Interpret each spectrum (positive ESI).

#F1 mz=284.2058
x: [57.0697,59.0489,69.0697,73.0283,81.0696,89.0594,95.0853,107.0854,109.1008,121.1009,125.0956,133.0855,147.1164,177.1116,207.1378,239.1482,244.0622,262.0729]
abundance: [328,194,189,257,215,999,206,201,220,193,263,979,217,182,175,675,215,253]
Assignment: Best ion formula, uncertain: C12H30NO6+. This spectrum alone may not be enough to confirm it. Estimated probability 0.72. RT 22.7 min.
Ranked candidates for C12H26O6 [M+NH4]+: 3,6,9,12,15-Pentaoxaheptadecan-1-ol, CCOCCOCCOCCOCCOCCO (0.34); none of these (0.66)
Fragment ions: 239.1482: C10H23O6+; 147.1164: C11H15+; 133.0855: C6H13O3+; 125.0956: C8H13O+; 121.1009: C9H13+; 109.1008: C8H13+; 107.0854: C8H11+; 95.0853: C7H11+; 89.0594: C4H9O2+; 81.0696: C6H9+; 73.0283: C3H5O2+; 69.0697: C5H9+; 59.0489: C3H7O+; 57.0697: C4H9+

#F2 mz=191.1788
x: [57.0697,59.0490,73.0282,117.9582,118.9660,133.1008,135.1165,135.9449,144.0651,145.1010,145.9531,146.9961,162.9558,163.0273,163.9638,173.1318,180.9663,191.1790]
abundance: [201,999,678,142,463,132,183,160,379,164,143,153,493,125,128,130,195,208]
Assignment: Best ion formula, uncertain: C14H23+. This spectrum alone may not be enough to confirm it. Much of the strong signal is not assigned to this ion. RT 22.7 min.

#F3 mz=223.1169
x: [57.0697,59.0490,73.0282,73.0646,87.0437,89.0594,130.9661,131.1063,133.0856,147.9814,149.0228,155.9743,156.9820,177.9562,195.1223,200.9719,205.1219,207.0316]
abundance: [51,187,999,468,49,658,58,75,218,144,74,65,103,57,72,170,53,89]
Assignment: [M+H]+ of C9H18O6; best candidate, uncertain: 2-[2-[2-(2-hydroxyethoxy)ethoxy]ethoxy]ethyl formate, O=COCCOCCOCCOCCO. Estimated probability 0.50. RT 22.7 min.
Ranked candidates for C9H18O6 [M+H]+: 2-[2-[2-(2-hydroxyethoxy)ethoxy]ethoxy]ethyl formate, O=COCCOCCOCCOCCO (0.50); none of these (0.50)
Fragment ions: 195.1223: C8H19O5+; 133.0856: C6H13O3+; 131.1063: C7H15O2+; 89.0594: C4H9O2+; 87.0437: C4H7O2+; 73.0646: C4H9O+; 73.0282: C3H5O2+; 59.0490: C3H7O+; 57.0697: C4H9+

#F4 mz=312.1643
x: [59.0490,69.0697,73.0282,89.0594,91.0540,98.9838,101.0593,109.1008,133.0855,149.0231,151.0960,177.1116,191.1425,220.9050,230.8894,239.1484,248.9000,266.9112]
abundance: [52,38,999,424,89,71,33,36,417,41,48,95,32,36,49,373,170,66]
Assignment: C12H26NO8+; most likely C12H22O8 as [M+NH4]+. No structure assigned. Estimated probability 0.77. RT 22.8 min.
Ranked candidates for C12H22O8 [M+NH4]+: O=COCCOCCOCCOCCOCCOC=O (in silico) (0.14); O=C(O)CCOCCOCCOCCOCCC(=O)O (0.07); none of these (0.79)
Fragment ions: 239.1484: C10H23O6+; 177.1116: C8H17O4+; 151.0960: C6H15O4+; 149.0231: C8H5O3+; 133.0855: C6H13O3+; 91.0540: C7H7+; 89.0594: C4H9O2+; 73.0282: C3H5O2+; 59.0490: C3H7O+

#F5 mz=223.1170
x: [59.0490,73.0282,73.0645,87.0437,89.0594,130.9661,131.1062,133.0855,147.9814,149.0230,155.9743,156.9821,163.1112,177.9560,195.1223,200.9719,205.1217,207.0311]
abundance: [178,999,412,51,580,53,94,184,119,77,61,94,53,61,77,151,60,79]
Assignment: [M+H]+ of C9H18O6; best candidate, uncertain: 2-[2-[2-(2-hydroxyethoxy)ethoxy]ethoxy]ethyl formate, O=COCCOCCOCCOCCO. Estimated probability 0.50. RT 22.8 min.
Ranked candidates for C9H18O6 [M+H]+: 2-[2-[2-(2-hydroxyethoxy)ethoxy]ethoxy]ethyl formate, O=COCCOCCOCCOCCO (0.50); none of these (0.50)
Fragment ions: 195.1223: C8H19O5+; 133.0855: C6H13O3+; 131.1062: C7H15O2+; 89.0594: C4H9O2+; 87.0437: C4H7O2+; 73.0645: C4H9O+; 73.0282: C3H5O2+; 59.0490: C3H7O+

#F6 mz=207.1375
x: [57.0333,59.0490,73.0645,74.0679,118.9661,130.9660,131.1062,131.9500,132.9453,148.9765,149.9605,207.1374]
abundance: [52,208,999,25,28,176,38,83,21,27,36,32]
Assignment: Best ion formula, uncertain: C13H19O2+. Estimated probability 0.84. RT 22.8 min.
Fragment ions: 207.1374: precursor; 73.0645: C4H9O+; 59.0490: C3H7O+; 57.0333: C3H5O+

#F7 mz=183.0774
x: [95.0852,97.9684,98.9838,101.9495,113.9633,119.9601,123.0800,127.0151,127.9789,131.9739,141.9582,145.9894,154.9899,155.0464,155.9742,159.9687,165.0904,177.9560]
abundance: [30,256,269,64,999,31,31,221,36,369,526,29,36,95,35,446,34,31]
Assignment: Best ion formula, uncertain: C6H16O4P+. Much of the strong signal is not assigned to this ion. RT 22.8 min.

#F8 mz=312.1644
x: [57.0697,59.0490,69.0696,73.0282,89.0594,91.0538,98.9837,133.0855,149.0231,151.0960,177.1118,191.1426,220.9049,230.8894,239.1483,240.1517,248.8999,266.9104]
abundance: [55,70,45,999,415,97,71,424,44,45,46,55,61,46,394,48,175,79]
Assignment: C12H26NO8+; most likely C12H22O8 as [M+NH4]+. No structure assigned. Estimated probability 0.77. RT 22.8 min.
Ranked candidates for C12H22O8 [M+NH4]+: O=COCCOCCOCCOCCOCCOC=O (in silico) (0.14); O=C(O)CCOCCOCCOCCOCCC(=O)O (0.07); none of these (0.79)
Fragment ions: 239.1483: C10H23O6+; 177.1118: C8H17O4+; 151.0960: C6H15O4+; 149.0231: C8H5O3+; 133.0855: C6H13O3+; 91.0538: C7H7+; 89.0594: C4H9O2+; 73.0282: C3H5O2+; 69.0696: C5H9+; 59.0490: C3H7O+; 57.0697: C4H9+

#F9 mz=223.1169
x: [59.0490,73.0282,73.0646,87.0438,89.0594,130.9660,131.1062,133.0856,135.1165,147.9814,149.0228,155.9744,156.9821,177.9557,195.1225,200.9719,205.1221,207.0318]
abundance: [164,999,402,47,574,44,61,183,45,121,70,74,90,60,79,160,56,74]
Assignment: [M+H]+ of C9H18O6; best candidate, uncertain: 2-[2-[2-(2-hydroxyethoxy)ethoxy]ethoxy]ethyl formate, O=COCCOCCOCCOCCO. Estimated probability 0.50. RT 22.8 min.
Ranked candidates for C9H18O6 [M+H]+: 2-[2-[2-(2-hydroxyethoxy)ethoxy]ethoxy]ethyl formate, O=COCCOCCOCCOCCO (0.50); none of these (0.50)
Fragment ions: 195.1225: C8H19O5+; 133.0856: C6H13O3+; 131.1062: C7H15O2+; 89.0594: C4H9O2+; 87.0438: C4H7O2+; 73.0646: C4H9O+; 73.0282: C3H5O2+; 59.0490: C3H7O+

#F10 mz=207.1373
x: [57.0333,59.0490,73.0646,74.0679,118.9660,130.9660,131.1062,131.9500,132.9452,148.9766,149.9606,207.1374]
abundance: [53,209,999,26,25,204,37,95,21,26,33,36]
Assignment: Best ion formula, uncertain: C13H19O2+. Estimated probability 0.84. RT 22.8 min.
Fragment ions: 207.1374: precursor; 73.0646: C4H9O+; 59.0490: C3H7O+; 57.0333: C3H5O+

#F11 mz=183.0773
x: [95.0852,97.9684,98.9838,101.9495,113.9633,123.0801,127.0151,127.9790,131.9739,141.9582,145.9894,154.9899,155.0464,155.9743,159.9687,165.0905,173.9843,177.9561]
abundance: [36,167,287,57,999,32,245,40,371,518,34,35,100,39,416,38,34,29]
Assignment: Best ion formula, uncertain: C6H16O4P+. Much of the strong signal is not assigned to this ion. RT 22.8 min.

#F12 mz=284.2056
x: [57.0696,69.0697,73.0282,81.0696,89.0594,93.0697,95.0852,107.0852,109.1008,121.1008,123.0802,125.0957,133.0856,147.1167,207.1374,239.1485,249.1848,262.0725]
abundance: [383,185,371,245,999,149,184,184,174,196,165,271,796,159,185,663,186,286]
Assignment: Best ion formula, uncertain: C12H30NO6+. Estimated probability 0.54. RT 22.8 min.
Fragment ions: 239.1485: C10H23O6+; 147.1167: C11H15+; 133.0856: C6H13O3+; 125.0957: C8H13O+; 123.0802: C8H11O+; 121.1008: C9H13+; 109.1008: C8H13+; 107.0852: C8H11+; 95.0852: C7H11+; 93.0697: C7H9+; 89.0594: C4H9O2+; 81.0696: C6H9+; 73.0282: C3H5O2+; 69.0697: C5H9+; 57.0696: C4H9+

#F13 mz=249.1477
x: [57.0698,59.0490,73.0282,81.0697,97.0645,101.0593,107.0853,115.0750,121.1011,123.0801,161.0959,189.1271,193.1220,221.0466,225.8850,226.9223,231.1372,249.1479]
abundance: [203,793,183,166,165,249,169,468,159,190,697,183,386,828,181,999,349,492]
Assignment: C15H21O3+; most likely C15H20O3 as [M+H]+. No structure assigned. Estimated probability 0.90. RT 22.8 min.
Fragment ions: 249.1479: precursor; 231.1372: C15H19O2+; 193.1220: C12H17O2+; 189.1271: C13H17O+; 161.0959: C11H13O+; 123.0801: C8H11O+; 121.1011: C9H13+; 115.0750: C6H11O2+; 107.0853: C8H11+; 101.0593: C5H9O2+; 97.0645: C6H9O+; 81.0697: C6H9+; 73.0282: C3H5O2+; 59.0490: C3H7O+; 57.0698: C4H9+

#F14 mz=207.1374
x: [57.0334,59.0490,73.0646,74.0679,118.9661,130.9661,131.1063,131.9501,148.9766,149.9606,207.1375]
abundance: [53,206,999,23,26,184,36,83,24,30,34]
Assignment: Best ion formula, uncertain: C13H19O2+. Estimated probability 0.84. RT 22.8 min.
Fragment ions: 207.1375: precursor; 73.0646: C4H9O+; 59.0490: C3H7O+; 57.0334: C3H5O+

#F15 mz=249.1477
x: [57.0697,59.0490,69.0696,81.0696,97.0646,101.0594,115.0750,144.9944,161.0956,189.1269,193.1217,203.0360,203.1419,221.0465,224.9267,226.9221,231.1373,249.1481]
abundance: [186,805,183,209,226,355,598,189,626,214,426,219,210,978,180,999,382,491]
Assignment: C15H21O3+; most likely C15H20O3 as [M+H]+. No structure assigned. Estimated probability 0.90. RT 22.8 min.
Fragment ions: 249.1481: precursor; 231.1373: C15H19O2+; 203.1419: C14H19O+; 193.1217: C12H17O2+; 189.1269: C13H17O+; 161.0956: C11H13O+; 115.0750: C6H11O2+; 101.0594: C5H9O2+; 97.0646: C6H9O+; 81.0696: C6H9+; 69.0696: C5H9+; 59.0490: C3H7O+; 57.0697: C4H9+

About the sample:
Sample origin: Archangium primigenium
MS platform: Orbitrap Fusion
Method: Orbitrap Fusion
Study: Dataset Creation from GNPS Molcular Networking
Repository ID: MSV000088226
